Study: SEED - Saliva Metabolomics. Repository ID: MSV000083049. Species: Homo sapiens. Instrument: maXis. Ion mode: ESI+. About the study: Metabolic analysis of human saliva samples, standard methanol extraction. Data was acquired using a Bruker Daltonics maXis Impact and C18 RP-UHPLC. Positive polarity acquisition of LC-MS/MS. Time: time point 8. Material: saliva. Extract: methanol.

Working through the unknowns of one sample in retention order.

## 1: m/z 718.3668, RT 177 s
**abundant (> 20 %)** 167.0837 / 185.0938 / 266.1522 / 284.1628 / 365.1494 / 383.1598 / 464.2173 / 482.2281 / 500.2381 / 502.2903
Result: Ion formula probably C30H52N7O13+. This scan alone may not settle the call. (p = 0.72).
Annotated peaks: 266.1522 = C13H20N3O3+; 185.0938 = C8H13N2O3+

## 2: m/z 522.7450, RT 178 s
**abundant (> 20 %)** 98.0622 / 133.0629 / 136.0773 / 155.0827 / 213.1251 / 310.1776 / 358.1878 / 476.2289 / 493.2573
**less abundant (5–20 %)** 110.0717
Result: Small ions: 136.0773 C8H10NO+. Often a marker: 136.0773 (tyrosine immonium); isomers are possible. Formula: undetermined. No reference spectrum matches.

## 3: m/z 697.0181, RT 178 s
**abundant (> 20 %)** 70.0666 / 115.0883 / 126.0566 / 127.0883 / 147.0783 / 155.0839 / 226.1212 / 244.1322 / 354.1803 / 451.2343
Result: Small ions: 127.0883 C6H11N2O+, 126.0566 C6H8NO2+, 115.0883 C5H11N2O+, 70.0666 C4H8N+. Often a marker: 70.0666 (proline immonium); isomers are possible. Formula: undetermined. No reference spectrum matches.

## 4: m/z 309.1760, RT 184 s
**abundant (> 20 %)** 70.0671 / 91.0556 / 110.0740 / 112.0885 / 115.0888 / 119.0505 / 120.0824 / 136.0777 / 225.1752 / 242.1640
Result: Small ions: 120.0824 C8H10N+, 91.0556 C7H7+. Often a marker: 120.0824 (phenylalanine immonium), 91.0556 (benzyl or tropylium); isomers are possible. Formula: undetermined. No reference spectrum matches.

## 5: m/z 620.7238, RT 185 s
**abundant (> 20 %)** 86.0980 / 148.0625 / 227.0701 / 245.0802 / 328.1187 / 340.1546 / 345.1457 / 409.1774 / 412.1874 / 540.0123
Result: Reads as inorganic or metal-containing ion. This scan alone may not settle the call. (p = 0.69)

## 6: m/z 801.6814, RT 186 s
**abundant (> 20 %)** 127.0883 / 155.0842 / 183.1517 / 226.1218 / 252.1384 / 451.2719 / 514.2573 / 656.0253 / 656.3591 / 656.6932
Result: Small ions: 127.0883 C6H11N2O+. Formula: undetermined. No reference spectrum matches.

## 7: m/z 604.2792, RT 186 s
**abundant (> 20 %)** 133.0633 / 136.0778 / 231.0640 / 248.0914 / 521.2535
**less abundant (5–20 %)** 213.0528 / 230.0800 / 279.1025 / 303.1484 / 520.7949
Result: Formula: undetermined. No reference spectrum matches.

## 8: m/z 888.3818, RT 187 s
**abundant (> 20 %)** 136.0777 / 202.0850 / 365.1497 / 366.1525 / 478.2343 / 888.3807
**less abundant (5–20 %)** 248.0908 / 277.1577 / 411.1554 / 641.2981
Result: Ion C39H54N9O15+, likely [M+H]+ of C39H53N9O15; structure open. (p = 0.83).
Chance of each structure for C39H53N9O15 [M+H]+: 0.15 CC(C)CC(NC(=O)C(Cc1ccc(O)cc1)NC(=O)C(CC(N)=O)NC(=O)C(N)CO)C(=O)NC(Cc1ccc(O)cc1)C(=O)NC(CC(=O)O)C(=O)NC(CC(N)=O)C(=O)O (in silico); 0.85 something else
Annotated peaks: 888.3807 = precursor; 277.1577 = C15H21N2O3+; 248.0908 = C9H10N7O2+; 202.0850 = C8H8N7+

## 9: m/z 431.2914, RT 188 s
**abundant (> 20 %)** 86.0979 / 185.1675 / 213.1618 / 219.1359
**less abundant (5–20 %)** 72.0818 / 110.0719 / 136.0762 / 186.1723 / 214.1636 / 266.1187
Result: Ion formula probably C20H39N4O6+. This scan alone may not settle the call. (p = 0.63).
Annotated peaks: 219.1359 = C9H19N2O4+; 213.1618 = C11H21N2O2+; 136.0762 = C8H10NO+; 110.0719 = C5H8N3+; 86.0979 = C5H12N+; 72.0818 = C4H10N+

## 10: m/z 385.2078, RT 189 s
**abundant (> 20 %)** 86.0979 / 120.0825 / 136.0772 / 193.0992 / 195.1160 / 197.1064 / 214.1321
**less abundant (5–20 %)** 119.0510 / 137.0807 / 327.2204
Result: Small ions: 136.0772 C8H10NO+, 120.0825 C8H10N+, 86.0979 C5H12N+. Often a marker: 136.0772 (tyrosine immonium), 120.0825 (phenylalanine immonium), 86.0979 (leucine or isoleucine immonium); isomers are possible. Formula: undetermined. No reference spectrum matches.

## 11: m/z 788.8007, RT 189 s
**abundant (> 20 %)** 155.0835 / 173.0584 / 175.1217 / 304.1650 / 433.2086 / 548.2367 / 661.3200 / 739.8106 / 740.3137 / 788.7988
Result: Formula: undetermined. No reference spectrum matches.

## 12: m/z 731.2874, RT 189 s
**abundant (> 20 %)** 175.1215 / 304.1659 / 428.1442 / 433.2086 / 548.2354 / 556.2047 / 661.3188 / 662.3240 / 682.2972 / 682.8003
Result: Formula: undetermined. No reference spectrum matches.

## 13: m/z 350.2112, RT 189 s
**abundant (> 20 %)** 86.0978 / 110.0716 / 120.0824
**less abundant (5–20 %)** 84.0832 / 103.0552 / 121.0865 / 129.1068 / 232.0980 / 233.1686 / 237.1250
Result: Ion C18H28N3O4+, likely [M+H]+ of C18H27N3O4; structure open. This scan alone may not settle the call. (p = 0.78).
Chance of each structure for C18H27N3O4 [M+H]+: 0.10 Phe-Leu-Ala, CC(C)CC(NC(=O)C(N)Cc1ccccc1)C(=O)NC(C)C(=O)O; 0.05 Phe-Ala-Ile, CCC(C)C(NC(=O)C(C)NC(=O)C(N)Cc1ccccc1)C(=O)O; 0.04 Phe-Ile-Ala, CCC(C)C(NC(=O)C(N)Cc1ccccc1)C(=O)NC(C)C(=O)O; 0.81 something else
Annotated peaks: 237.1250 = C12H17N2O3+ loss of C6H11NO; 232.0980 = C13H14NO3+ loss of C5H14N2O; 120.0824 = C8H10N+; 110.0716 = C5H8N3+; 103.0552 = C8H7+; 86.0978 = C5H12N+

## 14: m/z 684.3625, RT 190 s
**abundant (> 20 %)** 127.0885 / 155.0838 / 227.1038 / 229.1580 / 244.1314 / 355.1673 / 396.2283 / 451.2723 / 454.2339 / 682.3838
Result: Formula: undetermined. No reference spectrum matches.

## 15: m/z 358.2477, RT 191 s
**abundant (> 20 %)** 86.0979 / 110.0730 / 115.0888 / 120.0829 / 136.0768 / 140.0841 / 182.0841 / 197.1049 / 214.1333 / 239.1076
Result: Small ions: 86.0979 C5H12N+. Often a marker: 86.0979 (leucine or isoleucine immonium); isomers are possible. Formula: undetermined. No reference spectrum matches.

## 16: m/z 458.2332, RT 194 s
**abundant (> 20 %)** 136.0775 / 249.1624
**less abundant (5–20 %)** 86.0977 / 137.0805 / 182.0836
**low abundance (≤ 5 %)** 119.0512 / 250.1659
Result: Ion formula probably C24H32N3O6+. This scan alone may not settle the call. (p = 0.62).
Chance of each structure for C24H31N3O6 [M+H]+: 0.24 Tyr-Leu-Tyr, CC(C)CC(NC(=O)C(N)Cc1ccc(O)cc1)C(=O)NC(Cc1ccc(O)cc1)C(=O)O; 0.76 something else
Annotated peaks: 249.1624 = C14H21N2O2+; 136.0775 = C8H10NO+; 86.0977 = C5H12N+

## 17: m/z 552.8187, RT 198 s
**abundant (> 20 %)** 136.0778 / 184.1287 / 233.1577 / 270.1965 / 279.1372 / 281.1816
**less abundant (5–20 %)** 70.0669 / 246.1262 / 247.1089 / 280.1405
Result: Formula: undetermined. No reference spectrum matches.

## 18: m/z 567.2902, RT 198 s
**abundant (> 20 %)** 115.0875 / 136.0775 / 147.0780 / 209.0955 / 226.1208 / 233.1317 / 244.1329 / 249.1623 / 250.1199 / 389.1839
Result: Small ions: 136.0775 C8H10NO+, 115.0875 C5H11N2O+. Often a marker: 136.0775 (tyrosine immonium); isomers are possible. Formula: undetermined. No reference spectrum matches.

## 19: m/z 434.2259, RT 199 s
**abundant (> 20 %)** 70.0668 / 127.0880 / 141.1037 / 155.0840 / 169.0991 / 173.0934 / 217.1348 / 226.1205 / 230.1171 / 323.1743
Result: Small ions: 141.1037 C7H13N2O+, 127.0880 C6H11N2O+. Formula: undetermined. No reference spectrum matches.

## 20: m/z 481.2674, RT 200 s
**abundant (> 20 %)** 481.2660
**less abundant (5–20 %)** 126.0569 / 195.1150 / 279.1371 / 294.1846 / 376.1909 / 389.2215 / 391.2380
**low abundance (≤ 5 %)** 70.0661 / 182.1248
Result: Small ions: 70.0661 C4H8N+. Often a marker: 70.0661 (proline immonium); isomers are possible. Formula: undetermined. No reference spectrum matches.

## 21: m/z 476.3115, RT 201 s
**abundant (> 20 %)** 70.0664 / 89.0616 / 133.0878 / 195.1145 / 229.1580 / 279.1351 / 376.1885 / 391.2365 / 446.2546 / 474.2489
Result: Ion formula probably C20H46NO11+. This scan alone may not settle the call. Some main peaks are unassigned, so the spectrum may be mixed.

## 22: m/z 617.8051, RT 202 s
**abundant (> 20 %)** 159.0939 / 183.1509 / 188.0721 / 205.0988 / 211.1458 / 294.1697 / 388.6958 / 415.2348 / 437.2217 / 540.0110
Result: Formula: undetermined. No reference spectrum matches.

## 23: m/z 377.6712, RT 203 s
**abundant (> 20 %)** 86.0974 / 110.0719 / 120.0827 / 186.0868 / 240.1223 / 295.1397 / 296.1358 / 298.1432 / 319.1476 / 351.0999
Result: Small ions: 86.0974 C5H12N+. Often a marker: 86.0974 (leucine or isoleucine immonium); isomers are possible. Formula: undetermined. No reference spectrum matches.

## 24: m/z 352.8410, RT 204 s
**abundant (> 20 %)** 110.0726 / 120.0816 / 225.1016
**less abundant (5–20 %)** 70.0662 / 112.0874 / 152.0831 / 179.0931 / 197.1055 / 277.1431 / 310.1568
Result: Small ions: 120.0816 C8H10N+, 70.0662 C4H8N+. Often a marker: 120.0816 (phenylalanine immonium); isomers are possible. Formula: undetermined. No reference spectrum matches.

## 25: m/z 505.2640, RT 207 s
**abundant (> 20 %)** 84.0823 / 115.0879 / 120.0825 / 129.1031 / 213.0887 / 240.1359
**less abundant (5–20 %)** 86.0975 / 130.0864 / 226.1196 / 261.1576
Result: Small ions: 120.0825 C8H10N+, 115.0879 C5H11N2O+, 86.0975 C5H12N+, 84.0823 C5H10N+. Often a marker: 120.0825 (phenylalanine immonium), 86.0975 (leucine or isoleucine immonium), 84.0823 (lysine or pipecolate immonium); isomers are possible. Formula: undetermined. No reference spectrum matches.

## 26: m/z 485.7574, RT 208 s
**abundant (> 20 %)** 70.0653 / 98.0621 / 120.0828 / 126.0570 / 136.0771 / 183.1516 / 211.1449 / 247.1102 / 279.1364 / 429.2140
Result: Small ions: 136.0771 C8H10NO+, 70.0653 C4H8N+. Often a marker: 136.0771 (tyrosine immonium), 70.0653 (proline immonium); isomers are possible. Formula: undetermined. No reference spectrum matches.

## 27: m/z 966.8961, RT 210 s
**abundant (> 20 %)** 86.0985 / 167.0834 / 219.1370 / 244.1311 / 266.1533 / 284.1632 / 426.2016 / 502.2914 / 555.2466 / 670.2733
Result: Formula: undetermined. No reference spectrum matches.

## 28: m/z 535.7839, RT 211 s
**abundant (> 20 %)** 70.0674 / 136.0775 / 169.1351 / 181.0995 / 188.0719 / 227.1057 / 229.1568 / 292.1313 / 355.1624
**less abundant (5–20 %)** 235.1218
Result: Small ions: 169.1351 C9H17N2O+, 136.0775 C8H10NO+. Often a marker: 136.0775 (tyrosine immonium); isomers are possible. Formula: undetermined. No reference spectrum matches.

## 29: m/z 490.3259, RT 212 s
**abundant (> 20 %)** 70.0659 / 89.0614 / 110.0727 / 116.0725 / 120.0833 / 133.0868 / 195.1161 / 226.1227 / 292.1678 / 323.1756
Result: Small ions: 70.0659 C4H8N+. Often a marker: 70.0659 (proline immonium); isomers are possible. Formula: undetermined. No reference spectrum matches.

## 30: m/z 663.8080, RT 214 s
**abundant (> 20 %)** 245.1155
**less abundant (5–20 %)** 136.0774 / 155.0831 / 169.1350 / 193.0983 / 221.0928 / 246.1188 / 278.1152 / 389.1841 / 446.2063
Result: Small ions: 169.1350 C9H17N2O+, 136.0774 C8H10NO+. Often a marker: 136.0774 (tyrosine immonium); isomers are possible. Formula: undetermined. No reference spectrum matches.

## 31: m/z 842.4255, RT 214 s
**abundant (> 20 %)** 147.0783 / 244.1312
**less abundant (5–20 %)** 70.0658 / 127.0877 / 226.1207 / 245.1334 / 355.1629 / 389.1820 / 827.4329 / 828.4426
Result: Small ions: 127.0877 C6H11N2O+, 70.0658 C4H8N+. Formula: undetermined. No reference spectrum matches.

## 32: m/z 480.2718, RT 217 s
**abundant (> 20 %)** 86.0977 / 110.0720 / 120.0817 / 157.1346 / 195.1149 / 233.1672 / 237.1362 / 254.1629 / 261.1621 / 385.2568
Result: Small ions: 120.0817 C8H10N+, 86.0977 C5H12N+. Often a marker: 120.0817 (phenylalanine immonium), 86.0977 (leucine or isoleucine immonium); isomers are possible. Formula: undetermined. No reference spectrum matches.

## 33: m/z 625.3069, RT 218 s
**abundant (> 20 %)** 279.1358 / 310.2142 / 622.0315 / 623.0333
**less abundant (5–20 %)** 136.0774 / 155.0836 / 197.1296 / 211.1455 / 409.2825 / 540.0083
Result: Ion formula probably C29H45N4O11+. This scan alone may not settle the call. Some main peaks are unassigned, so the spectrum may be mixed.

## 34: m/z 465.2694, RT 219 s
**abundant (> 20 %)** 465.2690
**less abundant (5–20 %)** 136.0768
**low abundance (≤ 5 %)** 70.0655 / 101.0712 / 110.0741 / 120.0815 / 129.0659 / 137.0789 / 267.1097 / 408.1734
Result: Small ions: 129.0659 C5H9N2O2+, 120.0815 C8H10N+, 101.0712 C4H9N2O+, 70.0655 C4H8N+. Formula: undetermined. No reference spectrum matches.
